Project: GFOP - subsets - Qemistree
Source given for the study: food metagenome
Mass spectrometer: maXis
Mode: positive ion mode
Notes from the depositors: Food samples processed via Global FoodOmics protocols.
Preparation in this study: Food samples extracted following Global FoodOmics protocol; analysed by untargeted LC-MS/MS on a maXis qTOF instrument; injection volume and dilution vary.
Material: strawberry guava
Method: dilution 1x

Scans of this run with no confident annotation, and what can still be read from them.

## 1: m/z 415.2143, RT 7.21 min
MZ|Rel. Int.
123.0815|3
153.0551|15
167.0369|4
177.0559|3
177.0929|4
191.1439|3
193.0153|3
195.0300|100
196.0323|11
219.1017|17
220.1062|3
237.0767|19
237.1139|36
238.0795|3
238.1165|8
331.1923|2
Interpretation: C24H31O6+; most likely C24H30O6 as [M+H]+. No structure assigned. (p = 0.86).
Peaks:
153.0551: C8H9O3+
195.0300: C9H7O5+
219.1017: C13H15O3+ (C11H16O3 lost)
237.0767: C12H13O5+ (C12H18O lost)
237.1139: C13H17O4+ (C11H14O2 lost)
Possible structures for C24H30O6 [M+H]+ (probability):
CC(=O)Oc1c(OCC=C(C)CCC=C(C)C)c2c(OC(C)C)cccc2oc1=O, p=15%
CC(=O)Oc1c(OCC=C(C)CCC=C(C)C)c2ccc(OC(C)C)cc2oc1=O, p=8%
CC(=O)Oc1c(OC(C)C)c(=O)oc2cc(OCC=C(C)CCC=C(C)C)ccc12, p=7%
CC(=O)Oc1cccc2oc(=O)c(OCC=C(C)CCC=C(C)C)c(OC(C)C)c12, p=5%
CC(=O)Oc1c(OCC=C(C)CCC=C(C)C)c(=O)oc2cccc(OC(C)C)c12, p=3%
other, p=62%

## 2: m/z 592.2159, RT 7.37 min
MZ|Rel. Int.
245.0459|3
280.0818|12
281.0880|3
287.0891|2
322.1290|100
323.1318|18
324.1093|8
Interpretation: Ranked ion formulas (unconfirmed): C27H34N3O12+, score 0.18.

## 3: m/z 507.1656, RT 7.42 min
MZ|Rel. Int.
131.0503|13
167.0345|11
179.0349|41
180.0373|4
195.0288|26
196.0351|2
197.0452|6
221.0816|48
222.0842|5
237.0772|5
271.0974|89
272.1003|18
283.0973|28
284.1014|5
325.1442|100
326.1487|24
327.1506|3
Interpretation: Ranked ion formulas (unconfirmed): C20H31N2O11S+, score 0.09.

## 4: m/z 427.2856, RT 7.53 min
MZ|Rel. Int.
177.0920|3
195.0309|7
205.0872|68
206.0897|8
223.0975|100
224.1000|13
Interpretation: Tentative composition C27H39O4+. (p = 0.72).
Peaks:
205.0872: C12H13O3+
223.0975: C12H15O4+

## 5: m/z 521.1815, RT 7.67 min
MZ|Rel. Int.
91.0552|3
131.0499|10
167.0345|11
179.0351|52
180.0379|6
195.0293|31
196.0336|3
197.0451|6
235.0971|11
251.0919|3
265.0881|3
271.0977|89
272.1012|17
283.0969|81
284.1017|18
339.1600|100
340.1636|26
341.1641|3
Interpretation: Tentative composition C29H29O9+. (p = 0.76).
Peaks:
131.0499: C9H7O+
167.0345: C8H7O4+
179.0351: C9H7O4+
195.0293: C9H7O5+
197.0451: C9H9O5+
235.0971: C13H15O4+
271.0977: C16H15O4+
283.0969: C17H15O4+
339.1600: C21H23O4+ (C8H6O5 lost)

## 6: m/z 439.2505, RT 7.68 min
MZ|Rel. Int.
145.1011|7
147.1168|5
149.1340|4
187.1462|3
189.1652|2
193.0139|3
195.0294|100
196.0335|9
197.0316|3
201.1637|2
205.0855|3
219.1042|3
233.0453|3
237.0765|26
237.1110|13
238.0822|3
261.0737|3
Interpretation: Tentative composition C27H35O5+. (p = 0.85).
Peaks:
145.1011: C11H13+
147.1168: C11H15+
195.0294: C9H7O5+
237.0765: C12H13O5+

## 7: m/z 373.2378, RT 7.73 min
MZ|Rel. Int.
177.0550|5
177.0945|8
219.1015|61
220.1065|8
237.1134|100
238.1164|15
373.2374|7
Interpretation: C23H33O4+; most likely C23H32O4 as [M+H]+. No structure assigned. (p = 0.77).
Peaks:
177.0550: C10H9O3+ (C13H24O lost)
219.1015: C13H15O3+ (C10H18O lost)
237.1134: C13H17O4+ (C10H16 lost)
373.2374: precursor
Possible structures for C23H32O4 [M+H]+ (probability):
CC(C)C(=O)C1=C(O)C2=C(OC3(C)C(C2)CC2CC3C2(C)C)C(C)(C)C1=O, p=5%
CC(C)C(=O)C1=C(O)C2=C(OC3(CC2)CCC2CC3C2(C)C)C(C)(C)C1=O, p=5%
other, p=90%

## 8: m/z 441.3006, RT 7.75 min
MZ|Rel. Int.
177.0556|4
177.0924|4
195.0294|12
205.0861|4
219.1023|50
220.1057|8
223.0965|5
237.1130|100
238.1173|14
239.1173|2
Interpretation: Tentative composition C28H41O4+. Another ion of the same compound would help confirm this. (p = 0.80).
Peaks:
205.0861: C12H13O3+
219.1023: C13H15O3+
223.0965: C12H15O4+
237.1130: C13H17O4+

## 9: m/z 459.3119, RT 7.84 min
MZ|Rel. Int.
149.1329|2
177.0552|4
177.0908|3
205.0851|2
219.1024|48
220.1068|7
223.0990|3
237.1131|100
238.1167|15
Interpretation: Tentative composition C28H43O5+. (p = 0.82).
Peaks:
177.0552: C10H9O3+
219.1024: C13H15O3+
237.1131: C13H17O4+

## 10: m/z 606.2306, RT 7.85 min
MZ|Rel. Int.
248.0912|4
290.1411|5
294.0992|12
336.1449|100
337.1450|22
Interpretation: Ranked ion formulas (unconfirmed): C28H36N3O12+, score 0.15.

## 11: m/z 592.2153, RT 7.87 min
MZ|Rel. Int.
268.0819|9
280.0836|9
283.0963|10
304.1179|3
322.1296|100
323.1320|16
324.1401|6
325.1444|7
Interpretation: Ranked ion formulas (unconfirmed): C27H34N3O12+, score 0.19.

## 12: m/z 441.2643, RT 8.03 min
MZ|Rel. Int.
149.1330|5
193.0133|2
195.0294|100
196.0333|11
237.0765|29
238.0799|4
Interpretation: C27H37O5+; most likely C27H36O5 as [M+H]+. No structure assigned. (p = 0.90).
Peaks:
149.1330: C11H17+
195.0294: C9H7O5+
237.0765: C12H13O5+
Possible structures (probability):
CC(C)CC1c2c(O)c(C=O)c(O)c(C=O)c2OC23CCC1(C)C2C1C(CC3C)C1(C)C as [M+H]+, p=17%
CCCC1c2c(O)c(C=O)c(O)c(C=O)c2OC2(C)CCC3C(C=C(C)CCC12)C3(C)C as [M+H]+, p=16%
CC(C)CC(c1c(O)c(C=O)c(O)c(C=O)c1O)C1CCC(C)(O)C2C1CCC1C2C1(C)C as [M+H-H2O]+, p=6%
C=C1CCC2C(C3C1CCC3(C)Cc1c(O)c(C=O)c(O)c(C(=O)CCC)c1O)C2(C)C as [M+H]+, p=3%
other, p=58%

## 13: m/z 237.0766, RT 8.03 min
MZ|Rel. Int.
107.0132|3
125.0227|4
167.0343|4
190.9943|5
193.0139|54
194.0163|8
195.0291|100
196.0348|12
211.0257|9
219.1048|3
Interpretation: Tentative composition C12H13O5+. (p = 0.73).
Peaks:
167.0343: C8H7O4+ (C4H6O lost)
193.0139: C9H5O5+ (C3H8 lost)
195.0291: C9H7O5+ (C3H6 lost)
Possible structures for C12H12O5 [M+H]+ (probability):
Cc1c(O)c(C=O)c2c(c1O)C(=O)CC(C)O2 (in silico), p=7%
CC=CC(=O)c1c(O)c(C)c(O)c(C=O)c1O (in silico), p=6%
other, p=87%

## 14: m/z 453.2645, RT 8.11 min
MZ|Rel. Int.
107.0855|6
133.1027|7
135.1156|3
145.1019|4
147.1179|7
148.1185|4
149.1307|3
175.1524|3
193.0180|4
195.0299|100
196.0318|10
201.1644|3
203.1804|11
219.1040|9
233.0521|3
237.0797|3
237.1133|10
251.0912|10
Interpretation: Tentative composition C28H37O5+. (p = 0.88).
Peaks:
107.0855: C8H11+
133.1027: C10H13+
147.1179: C11H15+
195.0299: C9H7O5+
203.1804: C15H23+
237.1133: C13H17O4+
251.0912: C13H15O5+

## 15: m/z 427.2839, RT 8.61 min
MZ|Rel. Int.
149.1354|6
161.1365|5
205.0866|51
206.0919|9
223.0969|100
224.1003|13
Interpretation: Tentative composition C27H39O4+. (p = 0.72).
Peaks:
205.0866: C12H13O3+
223.0969: C12H15O4+
